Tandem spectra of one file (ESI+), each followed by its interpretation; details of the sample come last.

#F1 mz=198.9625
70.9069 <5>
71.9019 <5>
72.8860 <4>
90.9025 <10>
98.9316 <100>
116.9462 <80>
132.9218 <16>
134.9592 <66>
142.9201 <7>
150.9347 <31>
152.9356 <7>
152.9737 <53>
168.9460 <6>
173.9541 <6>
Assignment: Likely inorganic or metal-containing ion. tR 245 s.

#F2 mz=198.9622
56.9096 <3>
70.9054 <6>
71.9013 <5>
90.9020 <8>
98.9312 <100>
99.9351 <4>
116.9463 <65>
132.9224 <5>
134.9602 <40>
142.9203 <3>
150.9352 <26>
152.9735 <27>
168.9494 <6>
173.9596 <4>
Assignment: Likely inorganic or metal-containing ion. tR 248 s.

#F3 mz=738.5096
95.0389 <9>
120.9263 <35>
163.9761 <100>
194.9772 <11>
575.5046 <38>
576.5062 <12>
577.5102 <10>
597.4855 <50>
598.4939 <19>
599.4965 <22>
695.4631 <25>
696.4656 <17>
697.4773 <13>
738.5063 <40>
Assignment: Precursor loses C2H8NO4P to 597.4855. Composition C39H74NNaO8P+; not identified further. Class: Glycerophospholipids. Another ion of the same compound would help confirm this. tR 373 s.

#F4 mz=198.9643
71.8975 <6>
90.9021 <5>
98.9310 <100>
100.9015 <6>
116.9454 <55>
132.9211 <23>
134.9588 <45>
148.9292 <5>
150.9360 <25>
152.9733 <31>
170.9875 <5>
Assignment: Likely inorganic or metal-containing ion. tR 285 s.

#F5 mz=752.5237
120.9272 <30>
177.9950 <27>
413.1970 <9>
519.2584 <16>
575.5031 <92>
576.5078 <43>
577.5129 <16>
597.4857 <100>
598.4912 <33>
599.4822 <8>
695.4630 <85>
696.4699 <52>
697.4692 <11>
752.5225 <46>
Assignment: Ion formula probably C40H76NNaO8P+. tR 337 s.

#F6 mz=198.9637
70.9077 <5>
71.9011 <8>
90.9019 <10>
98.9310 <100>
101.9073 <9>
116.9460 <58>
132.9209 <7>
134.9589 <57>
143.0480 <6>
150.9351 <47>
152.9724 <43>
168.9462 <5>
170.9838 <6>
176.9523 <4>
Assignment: Likely inorganic or metal-containing ion. tR 258 s.

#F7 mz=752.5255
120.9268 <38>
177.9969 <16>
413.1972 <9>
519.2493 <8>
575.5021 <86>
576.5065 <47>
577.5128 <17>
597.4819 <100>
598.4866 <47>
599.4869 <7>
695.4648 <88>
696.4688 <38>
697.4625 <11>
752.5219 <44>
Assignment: Ion formula probably C40H76NNaO8P+. tR 339 s.

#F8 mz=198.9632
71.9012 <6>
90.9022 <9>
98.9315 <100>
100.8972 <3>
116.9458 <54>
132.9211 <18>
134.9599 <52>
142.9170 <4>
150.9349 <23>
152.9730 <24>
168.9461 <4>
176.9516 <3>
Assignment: Likely inorganic or metal-containing ion. tR 255 s.

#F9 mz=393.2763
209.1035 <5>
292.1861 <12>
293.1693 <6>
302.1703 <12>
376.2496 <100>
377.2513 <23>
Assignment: Precursor loses NH3 to 376.2496. Candidate ion formulas, none certain: C22H37N2O4+ 0.77. tR 267 s.

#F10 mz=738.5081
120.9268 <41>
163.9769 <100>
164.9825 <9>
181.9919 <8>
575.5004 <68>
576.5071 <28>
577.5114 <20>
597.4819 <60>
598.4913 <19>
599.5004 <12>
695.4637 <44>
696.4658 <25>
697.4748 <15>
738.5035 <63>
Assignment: Composition C39H74NNaO8P+; not identified further. Class: Glycerophospholipids. Another ion of the same compound would help confirm this. tR 369 s.

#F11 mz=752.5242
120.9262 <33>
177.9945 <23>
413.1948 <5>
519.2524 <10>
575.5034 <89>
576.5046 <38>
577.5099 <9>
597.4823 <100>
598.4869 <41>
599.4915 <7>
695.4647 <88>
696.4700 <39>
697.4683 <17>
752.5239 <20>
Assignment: Ion formula probably C40H76NNaO8P+. tR 343 s.

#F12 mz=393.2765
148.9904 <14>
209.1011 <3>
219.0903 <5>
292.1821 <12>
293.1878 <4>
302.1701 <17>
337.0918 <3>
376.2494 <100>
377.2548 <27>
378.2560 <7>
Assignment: Precursor loses NH3 to 376.2494. Candidate ion formulas, none certain: C22H37N2O4+ 0.87. The first would be C22H36N2O4 as [M+H]+. tR 271 s.

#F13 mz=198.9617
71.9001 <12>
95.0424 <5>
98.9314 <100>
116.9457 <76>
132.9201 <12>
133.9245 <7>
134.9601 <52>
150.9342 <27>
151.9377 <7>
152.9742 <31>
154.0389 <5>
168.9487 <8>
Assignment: Likely inorganic or metal-containing ion. tR 281 s.

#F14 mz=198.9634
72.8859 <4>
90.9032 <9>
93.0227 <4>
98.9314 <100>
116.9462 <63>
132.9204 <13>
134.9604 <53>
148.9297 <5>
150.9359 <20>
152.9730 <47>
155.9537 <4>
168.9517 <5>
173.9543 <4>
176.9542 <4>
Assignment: Likely inorganic or metal-containing ion. tR 251 s.

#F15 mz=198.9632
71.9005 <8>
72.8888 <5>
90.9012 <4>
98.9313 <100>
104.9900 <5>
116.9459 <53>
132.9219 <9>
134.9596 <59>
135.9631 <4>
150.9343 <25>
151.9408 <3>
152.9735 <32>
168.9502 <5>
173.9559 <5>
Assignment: Likely inorganic or metal-containing ion. tR 243 s.

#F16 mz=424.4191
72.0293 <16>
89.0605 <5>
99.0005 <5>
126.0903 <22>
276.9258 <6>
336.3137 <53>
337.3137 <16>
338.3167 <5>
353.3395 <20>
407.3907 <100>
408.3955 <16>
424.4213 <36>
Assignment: Precursor loses NH3 to 407.3907. tR 243 s.

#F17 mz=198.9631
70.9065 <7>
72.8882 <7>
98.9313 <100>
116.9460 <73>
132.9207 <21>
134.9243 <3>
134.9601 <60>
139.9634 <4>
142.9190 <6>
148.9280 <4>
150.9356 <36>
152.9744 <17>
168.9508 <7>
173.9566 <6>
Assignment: Likely inorganic or metal-containing ion. tR 264 s.

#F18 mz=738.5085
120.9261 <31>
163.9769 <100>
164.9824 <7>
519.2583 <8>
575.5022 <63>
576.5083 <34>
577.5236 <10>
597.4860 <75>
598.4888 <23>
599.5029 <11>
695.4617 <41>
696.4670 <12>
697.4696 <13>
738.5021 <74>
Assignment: Precursor loses C2H8NO4P to 597.4860. Composition C39H74NNaO8P+; not identified further. Another ion of the same compound would help confirm this. tR 365 s.

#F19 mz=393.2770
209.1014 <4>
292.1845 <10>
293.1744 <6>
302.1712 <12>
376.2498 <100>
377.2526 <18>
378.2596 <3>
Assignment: Precursor loses NH3 to 376.2498. Candidate ion formulas, none certain: C22H37N2O4+ 0.88. Under C22H37N2O4+: assigned ions: 376.2498 C22H34NO4+, 293.1744 C17H25O4+. tR 269 s.

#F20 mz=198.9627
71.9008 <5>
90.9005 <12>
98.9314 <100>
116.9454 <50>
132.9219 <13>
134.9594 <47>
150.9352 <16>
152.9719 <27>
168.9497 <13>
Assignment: Likely inorganic or metal-containing ion. tR 291 s.

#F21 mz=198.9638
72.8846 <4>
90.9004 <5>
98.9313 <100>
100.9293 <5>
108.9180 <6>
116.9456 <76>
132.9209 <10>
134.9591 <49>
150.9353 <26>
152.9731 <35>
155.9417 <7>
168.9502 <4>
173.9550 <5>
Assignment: Likely inorganic or metal-containing ion. tR 266 s.

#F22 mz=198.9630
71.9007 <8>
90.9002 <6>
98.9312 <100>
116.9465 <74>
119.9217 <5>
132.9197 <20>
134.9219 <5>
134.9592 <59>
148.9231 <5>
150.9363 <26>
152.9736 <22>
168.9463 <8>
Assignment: Likely inorganic or metal-containing ion. tR 279 s.

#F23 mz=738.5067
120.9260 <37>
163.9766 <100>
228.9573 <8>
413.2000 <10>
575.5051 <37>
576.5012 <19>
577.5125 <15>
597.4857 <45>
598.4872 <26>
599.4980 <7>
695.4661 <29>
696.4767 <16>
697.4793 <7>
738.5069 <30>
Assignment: Precursor loses C2H8NO4P to 597.4857. Composition C39H74NNaO8P+; not identified further. Another ion of the same compound would help confirm this. tR 362 s.

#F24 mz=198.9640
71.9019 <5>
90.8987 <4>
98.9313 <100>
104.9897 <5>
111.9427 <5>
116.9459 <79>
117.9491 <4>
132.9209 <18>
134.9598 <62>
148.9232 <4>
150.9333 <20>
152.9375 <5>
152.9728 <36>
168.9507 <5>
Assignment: Likely inorganic or metal-containing ion. tR 223 s.

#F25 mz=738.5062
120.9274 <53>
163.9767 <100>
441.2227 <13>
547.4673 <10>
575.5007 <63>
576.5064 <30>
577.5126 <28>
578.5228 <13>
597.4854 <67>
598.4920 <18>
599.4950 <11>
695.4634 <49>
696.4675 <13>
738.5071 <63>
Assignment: Precursor loses C2H8NO4P to 597.4854. Composition C39H74NNaO8P+; not identified further. Another ion of the same compound would help confirm this. tR 367 s.

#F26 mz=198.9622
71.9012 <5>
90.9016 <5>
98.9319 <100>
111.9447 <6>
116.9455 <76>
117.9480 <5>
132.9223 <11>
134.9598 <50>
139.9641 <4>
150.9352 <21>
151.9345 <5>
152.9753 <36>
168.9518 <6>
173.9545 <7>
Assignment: Likely inorganic or metal-containing ion. tR 257 s.

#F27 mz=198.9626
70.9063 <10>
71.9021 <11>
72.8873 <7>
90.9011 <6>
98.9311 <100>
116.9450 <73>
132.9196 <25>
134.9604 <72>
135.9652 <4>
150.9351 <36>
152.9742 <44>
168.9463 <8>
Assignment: Likely inorganic or metal-containing ion. tR 260 s.

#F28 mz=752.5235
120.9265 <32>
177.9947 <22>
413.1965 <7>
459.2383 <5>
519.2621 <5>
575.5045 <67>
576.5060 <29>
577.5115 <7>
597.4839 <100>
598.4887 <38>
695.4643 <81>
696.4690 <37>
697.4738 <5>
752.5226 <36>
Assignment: Ion formula probably C40H76NNaO8P+. tR 345 s.

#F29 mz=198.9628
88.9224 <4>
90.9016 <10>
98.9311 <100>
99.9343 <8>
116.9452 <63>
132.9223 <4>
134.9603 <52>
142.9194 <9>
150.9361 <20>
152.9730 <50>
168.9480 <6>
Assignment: Likely inorganic or metal-containing ion. tR 283 s.

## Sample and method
Source: Paenibacillus peoriae
Acquired on: impact HD
Medium: DSMZ medium 830
Strain: DSM 8320
Setting: growth temperature 28 C
Extract: water
Project: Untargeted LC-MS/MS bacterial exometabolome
